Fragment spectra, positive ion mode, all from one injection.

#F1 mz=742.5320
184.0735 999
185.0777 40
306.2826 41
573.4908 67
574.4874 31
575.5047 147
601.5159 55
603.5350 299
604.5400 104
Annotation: Tentative composition C41H77NO8P+. tR 9.1 min.
Annotated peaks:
  603.5350 = C39H71O4+
  601.5159 = C39H69O4+
  575.5047 = C37H67O4+

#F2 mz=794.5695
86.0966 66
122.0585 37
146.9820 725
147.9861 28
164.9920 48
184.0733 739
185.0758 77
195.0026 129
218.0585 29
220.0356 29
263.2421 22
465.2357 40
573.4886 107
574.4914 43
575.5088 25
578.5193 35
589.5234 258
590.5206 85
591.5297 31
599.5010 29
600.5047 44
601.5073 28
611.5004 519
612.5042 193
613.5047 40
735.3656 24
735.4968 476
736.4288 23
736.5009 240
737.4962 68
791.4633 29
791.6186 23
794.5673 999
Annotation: Tentative composition C43H82NNaO8P+. tR 9.9 min.
Annotated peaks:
  794.5673 = C43H82NNaO8P+ (precursor)
  736.5009 = C40H74NaO8P+•
  735.4968 = C40H73NaO8P+ (loss of C3H9N)
  600.5047 = C33H72NNaO4P+
  465.2357 = C23H39NaO6P+
  195.0026 = C3H9NaO6P+
  164.9920 = C2H7NaO5P+
  146.9820 = C2H5NaO4P+
  122.0585 = C5H9NNaO+
  86.0966 = C5H12N+

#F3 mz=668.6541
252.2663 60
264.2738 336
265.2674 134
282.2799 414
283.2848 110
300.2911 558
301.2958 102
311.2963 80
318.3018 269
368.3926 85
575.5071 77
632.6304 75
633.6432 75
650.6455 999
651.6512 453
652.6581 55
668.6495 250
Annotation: Probably Cer 42:0;O3, C42H85NO4, as [M+H]+. tR 11.0 min.
Annotated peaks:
  668.6495 = C42H86NO4+ (precursor)
  650.6455 = C42H84NO3+ (loss of H2O)
  632.6304 = C42H82NO2+ (loss of 2 H2O)
  318.3018 = C18H40NO3+
  311.2963 = C20H39O2+
  300.2911 = C18H38NO2+
  282.2799 = C18H36NO+

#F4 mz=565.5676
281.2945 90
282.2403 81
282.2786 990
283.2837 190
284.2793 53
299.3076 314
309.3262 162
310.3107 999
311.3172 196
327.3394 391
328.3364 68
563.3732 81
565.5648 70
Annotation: Likely N-[2-(hexadecanoylamino)ethyl]octadecanamide, CCCCCCCCCCCCCCCCCC(=O)NCCNC(=O)CCCCCCCCCCCCCCC or a close isomer (C36H72N2O2, [M+H]+). Class: Fatty Acyls. tR 11.1 min.
Candidates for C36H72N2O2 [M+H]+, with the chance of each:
  N-[2-(hexadecanoylamino)ethyl]octadecanamide, CCCCCCCCCCCCCCCCCC(=O)NCCNC(=O)CCCCCCCCCCCCCCC 73%
  not listed 27%
Annotated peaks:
  565.5648 = C36H73N2O2+ (precursor)
  310.3107 = C20H40NO+
  309.3262 = C20H41N2+
  299.3076 = C18H39N2O+
  282.2786 = C18H36NO+
  281.2945 = C18H37N2+

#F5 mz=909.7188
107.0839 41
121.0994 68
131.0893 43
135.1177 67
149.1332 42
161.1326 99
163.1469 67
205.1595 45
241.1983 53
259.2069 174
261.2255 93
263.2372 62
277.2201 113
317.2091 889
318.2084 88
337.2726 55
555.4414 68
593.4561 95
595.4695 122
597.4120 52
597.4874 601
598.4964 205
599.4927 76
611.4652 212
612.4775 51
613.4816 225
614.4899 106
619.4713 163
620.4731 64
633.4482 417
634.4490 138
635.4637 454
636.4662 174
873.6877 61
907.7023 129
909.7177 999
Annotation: No confident match or formula. tR 11.3 min.

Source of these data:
Instrument: maXis
Method: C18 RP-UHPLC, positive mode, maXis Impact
Run type: blank
Dataset: GFOP - Food - Plate20 fruit/veg
